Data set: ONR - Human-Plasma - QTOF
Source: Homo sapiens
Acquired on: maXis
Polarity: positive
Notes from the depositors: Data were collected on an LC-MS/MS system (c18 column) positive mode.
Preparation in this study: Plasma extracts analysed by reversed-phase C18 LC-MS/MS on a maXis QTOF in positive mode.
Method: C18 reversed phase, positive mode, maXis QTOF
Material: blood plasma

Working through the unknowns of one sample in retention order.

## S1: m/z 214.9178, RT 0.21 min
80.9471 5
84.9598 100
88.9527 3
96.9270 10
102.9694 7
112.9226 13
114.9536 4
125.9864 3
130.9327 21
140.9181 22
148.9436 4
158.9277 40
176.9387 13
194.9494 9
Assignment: Likely inorganic or metal-containing ion. Estimated probability 0.80.

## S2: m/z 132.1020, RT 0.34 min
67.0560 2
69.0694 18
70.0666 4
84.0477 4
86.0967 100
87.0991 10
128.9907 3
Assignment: Losses from the precursor: CH2O2 to 86.0967. Tentatively Leucine, CC(C)CC(N)C(=O)O or a related isomer (C6H13NO2, [M+H]+). Likely class: Carboxylic acids and derivatives. Estimated probability 0.62.
Candidates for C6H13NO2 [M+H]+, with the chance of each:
  0.62 Leucine, CC(C)CC(N)C(=O)O
  0.05 Isoleucine, CCC(C)C(N)C(=O)O
  0.33 none of these

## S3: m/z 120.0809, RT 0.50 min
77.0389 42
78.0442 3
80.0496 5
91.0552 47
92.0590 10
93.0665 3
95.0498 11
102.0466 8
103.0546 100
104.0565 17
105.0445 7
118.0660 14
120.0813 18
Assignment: Losses from the precursor: NH3 to 103.0546. The ion is C8H10N+. This scan alone may not settle the call. Estimated probability 0.98.

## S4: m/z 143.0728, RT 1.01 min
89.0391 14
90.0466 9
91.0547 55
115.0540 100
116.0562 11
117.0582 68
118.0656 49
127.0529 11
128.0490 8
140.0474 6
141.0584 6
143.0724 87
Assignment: By mass alone: 115.0540 C9H7+, 91.0547 C7H7+. Possible markers: 91.0547 (benzyl or tropylium). No confident formula. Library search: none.

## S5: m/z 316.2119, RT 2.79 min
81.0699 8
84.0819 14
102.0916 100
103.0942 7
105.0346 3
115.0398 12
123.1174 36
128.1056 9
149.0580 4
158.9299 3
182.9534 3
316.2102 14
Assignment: Tentative composition C16H30NO5+. This spectrum alone may not be enough to confirm it. Estimated probability 0.82.

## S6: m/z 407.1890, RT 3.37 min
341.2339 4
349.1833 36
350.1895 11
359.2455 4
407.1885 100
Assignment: Tentative composition C16H32NaO10+. Estimated probability 0.88.

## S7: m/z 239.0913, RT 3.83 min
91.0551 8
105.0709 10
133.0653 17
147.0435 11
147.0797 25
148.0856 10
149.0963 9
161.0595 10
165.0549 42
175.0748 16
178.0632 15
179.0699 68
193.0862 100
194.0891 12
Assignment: Losses from the precursor: CH2O2 to 193.0862, C2H4O2 to 179.0699, CH2O2 + H2O to 175.0748. Ion C12H15O5+, likely [M+H]+ of C12H14O5; structure open. Estimated probability 0.77.
Candidates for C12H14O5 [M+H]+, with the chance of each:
  0.35 3-carboxy-4-methyl-5-propylene-2-furanpropanoic acid, CC=Cc1oc(CCC(=O)O)c(C(=O)O)c1C
  0.05 3,4-dimethyl-5-carboxyethyl-2-furanacrylic acid, Cc1c(C=CC(=O)O)oc(CCC(=O)O)c1C
  0.60 none of these

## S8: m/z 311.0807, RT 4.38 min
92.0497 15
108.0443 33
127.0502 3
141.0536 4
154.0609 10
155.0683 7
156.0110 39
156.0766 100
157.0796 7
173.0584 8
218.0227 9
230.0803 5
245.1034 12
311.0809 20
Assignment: [M+H]+ of C12H14N4O4S, probably Sulfadimethoxine, COc1cc(NS(=O)(=O)c2ccc(N)cc2)nc(OC)n1. Likely class: Benzene and substituted derivatives. Estimated probability 0.79.
Candidates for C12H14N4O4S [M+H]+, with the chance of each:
  0.79 Sulfadimethoxine, COc1cc(NS(=O)(=O)c2ccc(N)cc2)nc(OC)n1
  0.09 sulphamoprine, COc1cc(OC)nc(NS(=O)(=O)c2ccc(N)cc2)n1
  0.05 Sulfadoxine, COc1ncnc(NS(=O)(=O)c2ccc(N)cc2)c1OC
  0.07 none of these

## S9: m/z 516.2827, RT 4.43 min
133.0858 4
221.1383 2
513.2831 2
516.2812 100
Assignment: Tentatively CCCCCCCCCCCCOCCOCCOCCOC(=O)CC(C(=O)O)S(=O)(=O)O or a related isomer (C22H42O10S, [M+NH4]+). This scan alone may not settle the call. Estimated probability 0.60.
Candidates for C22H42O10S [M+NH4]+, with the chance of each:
  0.60 CCCCCCCCCCCCOCCOCCOCCOC(=O)CC(C(=O)O)S(=O)(=O)O
  0.40 none of these

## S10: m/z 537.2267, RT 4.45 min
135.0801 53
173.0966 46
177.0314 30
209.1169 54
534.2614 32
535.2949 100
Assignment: Ion C26H37N2O8S+, likely [M+H]+ of C26H36N2O8S; structure open.

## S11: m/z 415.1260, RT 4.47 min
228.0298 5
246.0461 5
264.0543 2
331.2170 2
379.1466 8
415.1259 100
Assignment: Tentative composition C25H25ClNaS+. This scan alone may not settle the call.

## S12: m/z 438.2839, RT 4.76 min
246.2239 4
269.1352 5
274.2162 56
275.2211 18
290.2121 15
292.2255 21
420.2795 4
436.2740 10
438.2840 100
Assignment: Losses from the precursor: C6H10O4 to 292.2255. Tentative composition C24H40NO6+. Estimated probability 0.57.

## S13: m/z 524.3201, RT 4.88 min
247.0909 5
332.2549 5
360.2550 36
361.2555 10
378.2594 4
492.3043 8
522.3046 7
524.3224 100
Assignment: The ion is C28H46NO8+.

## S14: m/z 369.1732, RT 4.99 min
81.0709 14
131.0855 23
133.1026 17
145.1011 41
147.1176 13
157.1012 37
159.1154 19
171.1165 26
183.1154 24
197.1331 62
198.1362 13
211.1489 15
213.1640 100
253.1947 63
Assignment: Fragment formulas: 213.1640 C16H21+, 197.1331 C15H17+, 145.1011 C11H13+. [M+H]+ of C19H28O5S; probably dehydroepiandrosterone sulfate, CC12CCC3C(CC=C4CC(OS(=O)(=O)O)CCC43C)C1CCC2=O or a near isomer. Likely class: Steroids and steroid derivatives. Estimated probability 0.86.
Candidates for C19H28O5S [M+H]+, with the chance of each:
  0.43 dehydroepiandrosterone sulfate, CC12CCC3C(CC=C4CC(OS(=O)(=O)O)CCC43C)C1CCC2=O
  0.16 CC1CC2C(CC=C3CC(OS(=O)(=O)O)CCC32C)C2CCC(=O)C12
  0.03 CC12CCC3C(CC=C4CC(OSOOO)CCC43C)C1CCC2=O
  0.38 none of these

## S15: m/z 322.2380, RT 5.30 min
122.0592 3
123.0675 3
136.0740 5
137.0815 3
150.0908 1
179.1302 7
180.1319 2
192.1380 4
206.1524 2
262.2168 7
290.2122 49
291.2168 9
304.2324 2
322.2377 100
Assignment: Losses from the precursor: CH4O to 290.2122, C2H4O2 to 262.2168. Tentatively methyl 12-(5-hydroxy-6-methyl-2-pyridinyl)dodecanoate, COC(=O)CCCCCCCCCCCc1ccc(O)c(C)n1 or a related isomer (C19H31NO3, [M+H]+). Estimated probability 0.50.
Candidates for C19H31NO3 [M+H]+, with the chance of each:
  0.27 methyl 12-(5-hydroxy-6-methyl-2-pyridinyl)dodecanoate, COC(=O)CCCCCCCCCCCc1ccc(O)c(C)n1
  0.73 none of these

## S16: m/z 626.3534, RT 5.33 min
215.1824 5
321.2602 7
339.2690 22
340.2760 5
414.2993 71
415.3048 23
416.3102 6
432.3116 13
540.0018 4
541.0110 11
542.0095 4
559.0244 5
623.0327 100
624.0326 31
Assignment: Main product ions: 432.3116 C26H42NO4+, 414.2993 C26H40NO3+, 339.2690 C24H35O+. Ion C32H52NO11+, likely [M+H]+ of C32H51NO11; structure open. Some main peaks are unassigned, so the spectrum may be mixed.

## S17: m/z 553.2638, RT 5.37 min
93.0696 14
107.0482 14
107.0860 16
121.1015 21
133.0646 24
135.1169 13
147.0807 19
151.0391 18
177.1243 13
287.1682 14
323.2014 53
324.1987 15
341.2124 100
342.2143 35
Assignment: Ion C28H41O11+, likely [M+H]+ of C28H40O11; structure open. Another ion of the same compound would help confirm this. Estimated probability 0.70.

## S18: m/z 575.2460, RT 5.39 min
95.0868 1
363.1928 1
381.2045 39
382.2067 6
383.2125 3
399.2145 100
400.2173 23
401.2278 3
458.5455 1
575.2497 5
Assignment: Losses from the precursor: C6H8O6 to 399.2145. Ion C28H40NaO11+, likely [M+Na]+ of C28H40O11; structure open. Estimated probability 0.77.

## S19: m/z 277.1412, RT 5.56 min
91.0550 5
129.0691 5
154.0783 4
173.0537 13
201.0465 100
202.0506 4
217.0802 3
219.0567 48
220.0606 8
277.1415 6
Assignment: The ion is C14H22NaO4+. Another ion of the same compound would help confirm this. Some main peaks are unassigned, so the spectrum may be mixed.

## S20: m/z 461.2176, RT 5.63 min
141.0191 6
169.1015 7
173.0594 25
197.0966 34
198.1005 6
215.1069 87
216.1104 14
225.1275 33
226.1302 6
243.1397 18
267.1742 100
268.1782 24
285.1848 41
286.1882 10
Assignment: Losses from the precursor: C6H8O6 to 285.1848. Peaks explained: 285.1848 C19H25O2+, 267.1742 C19H23O+, 225.1275 C16H17O+, 215.1069 C14H15O2+, 197.0966 C14H13O+, 173.0594 C11H9O2+. Ion C25H33O8+, likely [M+H]+ of C25H32O8; structure open. Estimated probability 0.85.

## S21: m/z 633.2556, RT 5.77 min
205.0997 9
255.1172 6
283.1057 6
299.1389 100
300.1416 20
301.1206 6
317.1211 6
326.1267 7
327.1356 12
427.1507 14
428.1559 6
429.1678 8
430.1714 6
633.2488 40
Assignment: Tentative composition C33H37N4O9+. Estimated probability 0.66.

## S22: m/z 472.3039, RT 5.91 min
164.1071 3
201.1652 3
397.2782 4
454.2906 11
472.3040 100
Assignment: The ion is C26H43NNaO5+.

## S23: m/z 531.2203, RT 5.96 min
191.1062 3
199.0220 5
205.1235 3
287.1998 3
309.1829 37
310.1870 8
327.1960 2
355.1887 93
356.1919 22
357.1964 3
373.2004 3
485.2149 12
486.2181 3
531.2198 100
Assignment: Losses from the precursor: CH2O2 to 485.2149, C6H8O6 to 355.1887. Ion C26H36NaO10+, likely [M+Na]+ of C26H36O10; structure open. Estimated probability 0.90.

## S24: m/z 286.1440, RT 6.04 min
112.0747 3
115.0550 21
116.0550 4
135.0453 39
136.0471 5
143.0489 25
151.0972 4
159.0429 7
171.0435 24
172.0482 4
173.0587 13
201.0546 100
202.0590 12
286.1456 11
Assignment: Tentative composition C17H20NO3+. This spectrum alone may not be enough to confirm it. Estimated probability 0.63.

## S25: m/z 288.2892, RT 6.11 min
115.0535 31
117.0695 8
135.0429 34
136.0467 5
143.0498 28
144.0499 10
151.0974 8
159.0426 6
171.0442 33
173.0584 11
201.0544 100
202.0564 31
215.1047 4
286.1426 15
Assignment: Tentative composition C17H38NO2+. This scan alone may not settle the call. Some main peaks are unassigned, so the spectrum may be mixed.

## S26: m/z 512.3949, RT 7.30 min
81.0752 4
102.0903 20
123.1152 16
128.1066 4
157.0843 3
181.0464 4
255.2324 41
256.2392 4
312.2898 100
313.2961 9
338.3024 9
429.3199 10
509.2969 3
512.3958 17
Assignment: Ion C29H54NO6+, likely [M+H]+ of C29H53NO6; structure open. Estimated probability 0.75.
Candidates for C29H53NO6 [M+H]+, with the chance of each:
  0.17 CCCCCCCCCCCCCC(=O)OCCN1C(C)(C)CC(OC(=O)CCC(=O)O)CC1(C)C (in silico)
  0.83 none of these

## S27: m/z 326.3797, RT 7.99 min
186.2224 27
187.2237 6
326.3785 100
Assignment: [M]+ of C22H48N: Didecyl-dimethylammonium, CCCCCCCCCC[N+](C)(C)CCCCCCCCCC, or an isomer much like it. Likely class: Organonitrogen compounds. Estimated probability 0.96.
Candidates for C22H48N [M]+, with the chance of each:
  0.96 Didecyl-dimethylammonium, CCCCCCCCCC[N+](C)(C)CCCCCCCCCC
  0.04 none of these

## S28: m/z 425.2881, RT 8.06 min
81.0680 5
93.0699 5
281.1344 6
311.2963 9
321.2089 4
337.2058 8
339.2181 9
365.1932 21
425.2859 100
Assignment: Tentative composition C22H42NaO6+.

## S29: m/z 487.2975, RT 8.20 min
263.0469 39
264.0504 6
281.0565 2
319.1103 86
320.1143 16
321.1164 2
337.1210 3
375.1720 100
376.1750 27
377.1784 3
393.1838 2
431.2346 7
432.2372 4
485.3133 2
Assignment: Tentatively CC(C)(C)c1cc2c(c(C(C)(C)C)c1)OP(=O)(O)Oc1c(cc(C(C)(C)C)cc1C(C)(C)C)C2 (C29H43O4P, [M+H]+). Likely class: Organic phosphoric acids and derivatives. Estimated probability 0.52.
Candidates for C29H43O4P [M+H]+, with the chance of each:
  0.52 CC(C)(C)c1cc2c(c(C(C)(C)C)c1)OP(=O)(O)Oc1c(cc(C(C)(C)C)cc1C(C)(C)C)C2
  0.04 CC(C)(C)c1ccc2c(C(C)(C)C)c1Cc1c(C(C)(C)C)ccc(c1C(C)(C)C)OP(=O)(O)O2
  0.04 COP1(=O)Oc2c(cc(C(C)(C)C)cc2C(C)(C)C)-c2cc(C(C)(C)C)cc(C(C)(C)C)c2O1
  0.04 CC(C)(C)c1cc2c(c(C(C)(C)C)c1)Cc1c(cc(C(C)(C)C)cc1C(C)(C)C)OP(=O)(O)O2
  0.36 none of these
